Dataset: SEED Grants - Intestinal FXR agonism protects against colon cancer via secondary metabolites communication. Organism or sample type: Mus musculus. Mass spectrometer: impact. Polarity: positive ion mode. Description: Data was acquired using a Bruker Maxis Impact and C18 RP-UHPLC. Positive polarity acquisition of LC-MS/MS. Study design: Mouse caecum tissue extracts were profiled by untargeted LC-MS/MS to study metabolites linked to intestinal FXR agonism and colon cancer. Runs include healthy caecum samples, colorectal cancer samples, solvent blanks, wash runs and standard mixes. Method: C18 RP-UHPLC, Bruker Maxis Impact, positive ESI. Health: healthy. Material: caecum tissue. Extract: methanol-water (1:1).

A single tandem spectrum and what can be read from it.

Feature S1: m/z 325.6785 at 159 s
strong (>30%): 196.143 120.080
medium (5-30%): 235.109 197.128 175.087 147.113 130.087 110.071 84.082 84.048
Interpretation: Low-mass fragments fit 110.071 C5H8N3+. Possible markers: 110.071 (histidine immonium).
